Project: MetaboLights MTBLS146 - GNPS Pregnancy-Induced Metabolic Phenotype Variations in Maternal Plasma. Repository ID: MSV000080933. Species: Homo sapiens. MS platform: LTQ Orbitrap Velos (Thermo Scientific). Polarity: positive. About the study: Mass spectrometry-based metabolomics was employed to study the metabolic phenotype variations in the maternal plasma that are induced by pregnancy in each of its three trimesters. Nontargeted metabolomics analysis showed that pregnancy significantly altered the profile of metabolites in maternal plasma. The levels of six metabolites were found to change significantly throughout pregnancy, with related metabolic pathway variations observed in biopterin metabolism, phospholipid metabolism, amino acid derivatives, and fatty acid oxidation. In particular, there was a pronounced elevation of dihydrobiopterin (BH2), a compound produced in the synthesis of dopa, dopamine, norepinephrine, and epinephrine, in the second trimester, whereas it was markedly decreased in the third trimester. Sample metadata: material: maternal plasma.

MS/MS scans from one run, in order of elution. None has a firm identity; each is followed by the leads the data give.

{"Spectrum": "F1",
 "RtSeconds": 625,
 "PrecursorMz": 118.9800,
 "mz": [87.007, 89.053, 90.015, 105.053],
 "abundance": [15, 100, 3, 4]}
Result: Reads as inorganic or metal-containing ion. A better scan would help confirm this. Estimated probability 0.78.

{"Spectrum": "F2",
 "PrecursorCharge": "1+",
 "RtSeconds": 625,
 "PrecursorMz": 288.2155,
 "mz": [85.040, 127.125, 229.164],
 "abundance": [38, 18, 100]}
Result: Ion formula probably C15H30NO4+. A better scan would help confirm this. Much of the strong signal is not assigned to this ion.

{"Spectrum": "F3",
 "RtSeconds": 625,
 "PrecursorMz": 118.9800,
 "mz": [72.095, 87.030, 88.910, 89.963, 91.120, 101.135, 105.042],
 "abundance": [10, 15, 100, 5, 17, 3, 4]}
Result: Reads as inorganic or metal-containing ion. A better scan would help confirm this. Estimated probability 0.78.

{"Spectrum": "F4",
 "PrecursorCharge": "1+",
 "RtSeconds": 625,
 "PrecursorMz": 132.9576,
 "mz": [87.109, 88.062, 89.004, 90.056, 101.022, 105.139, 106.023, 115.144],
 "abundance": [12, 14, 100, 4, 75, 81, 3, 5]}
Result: Reads as inorganic or metal-containing ion. A better scan would help confirm this. Estimated probability 0.66.

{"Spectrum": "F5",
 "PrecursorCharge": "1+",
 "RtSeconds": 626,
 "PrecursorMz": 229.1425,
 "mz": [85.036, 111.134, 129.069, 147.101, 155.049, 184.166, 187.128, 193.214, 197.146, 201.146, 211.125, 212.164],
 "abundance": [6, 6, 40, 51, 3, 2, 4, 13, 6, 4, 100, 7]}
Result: Ion formula probably C12H21O4+. A better scan would help confirm this. Much of the strong signal is not assigned to this ion.

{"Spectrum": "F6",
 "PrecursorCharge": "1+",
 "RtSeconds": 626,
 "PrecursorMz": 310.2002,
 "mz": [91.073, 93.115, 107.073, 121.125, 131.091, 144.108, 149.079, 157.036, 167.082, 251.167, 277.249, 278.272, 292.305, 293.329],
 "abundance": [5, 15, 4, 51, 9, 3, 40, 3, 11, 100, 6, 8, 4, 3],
 "annotation": ["", "", "", "", "", "", "", "", "", "C15H23O3+ (loss of H6NNaO)", "", "", "", ""]}
Result: Ion formula probably C15H29NNaO4+. This ion alone may not settle the call. Estimated probability 0.83.

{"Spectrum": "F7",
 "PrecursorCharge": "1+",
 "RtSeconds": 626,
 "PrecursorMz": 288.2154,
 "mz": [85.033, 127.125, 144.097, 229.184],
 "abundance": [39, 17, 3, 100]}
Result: Ion formula probably C15H30NO4+. A better scan would help confirm this. Much of the strong signal is not assigned to this ion.

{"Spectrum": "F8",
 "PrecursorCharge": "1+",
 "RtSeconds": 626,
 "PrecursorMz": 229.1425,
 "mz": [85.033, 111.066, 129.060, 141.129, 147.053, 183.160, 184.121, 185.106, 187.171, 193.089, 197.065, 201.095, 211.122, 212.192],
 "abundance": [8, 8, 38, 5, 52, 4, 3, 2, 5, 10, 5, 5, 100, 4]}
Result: Ion formula C12H21O4+; adduct and structure open. A better scan would help confirm this. Much of the strong signal is not assigned to this ion.

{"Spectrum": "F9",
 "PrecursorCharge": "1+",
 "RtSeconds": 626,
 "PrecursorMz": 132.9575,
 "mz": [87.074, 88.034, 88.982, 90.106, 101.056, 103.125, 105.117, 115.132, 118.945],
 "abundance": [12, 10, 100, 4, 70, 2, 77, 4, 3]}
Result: Reads as inorganic or metal-containing ion. A better scan would help confirm this. Estimated probability 0.72.

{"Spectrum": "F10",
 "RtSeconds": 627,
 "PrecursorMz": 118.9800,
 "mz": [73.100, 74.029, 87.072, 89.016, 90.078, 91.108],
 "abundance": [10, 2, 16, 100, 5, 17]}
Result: Reads as inorganic or metal-containing ion. A better scan would help confirm this. Estimated probability 0.78.

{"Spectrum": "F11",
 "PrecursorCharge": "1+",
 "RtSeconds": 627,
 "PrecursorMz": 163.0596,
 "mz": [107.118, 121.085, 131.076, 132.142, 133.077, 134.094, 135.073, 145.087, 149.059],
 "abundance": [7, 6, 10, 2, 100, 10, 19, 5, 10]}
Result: Ion formula probably C6H11O5+. A better scan would help confirm this. Much of the strong signal is not assigned to this ion.

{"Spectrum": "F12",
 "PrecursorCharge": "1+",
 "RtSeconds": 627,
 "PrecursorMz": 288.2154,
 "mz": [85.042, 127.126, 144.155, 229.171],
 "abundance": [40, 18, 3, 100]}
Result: Ion formula probably C15H30NO4+. A better scan would help confirm this. Much of the strong signal is not assigned to this ion.

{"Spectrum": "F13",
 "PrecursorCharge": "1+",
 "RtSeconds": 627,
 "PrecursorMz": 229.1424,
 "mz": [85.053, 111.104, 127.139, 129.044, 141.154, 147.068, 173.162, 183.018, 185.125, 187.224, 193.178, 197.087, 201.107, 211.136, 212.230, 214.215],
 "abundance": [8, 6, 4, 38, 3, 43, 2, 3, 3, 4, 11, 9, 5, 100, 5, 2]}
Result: Ion formula probably C12H21O4+. A better scan would help confirm this.

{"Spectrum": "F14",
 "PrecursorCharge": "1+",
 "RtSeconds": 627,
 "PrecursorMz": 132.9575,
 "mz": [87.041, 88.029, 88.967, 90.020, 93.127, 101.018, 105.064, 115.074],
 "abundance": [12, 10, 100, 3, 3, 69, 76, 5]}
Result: Reads as inorganic or metal-containing ion. A better scan would help confirm this. Estimated probability 0.75.

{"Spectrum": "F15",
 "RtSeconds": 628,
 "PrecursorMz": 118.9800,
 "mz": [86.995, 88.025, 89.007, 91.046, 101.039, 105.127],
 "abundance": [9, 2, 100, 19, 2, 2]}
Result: Reads as inorganic or metal-containing ion. A better scan would help confirm this. Estimated probability 0.78.

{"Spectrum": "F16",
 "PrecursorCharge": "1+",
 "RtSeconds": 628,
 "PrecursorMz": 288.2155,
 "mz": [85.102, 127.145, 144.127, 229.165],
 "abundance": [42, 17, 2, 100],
 "annotation": ["C6H13+", "", "", ""]}
Result: Ion formula probably C15H30NO4+. A better scan would help confirm this. Estimated probability 0.69.
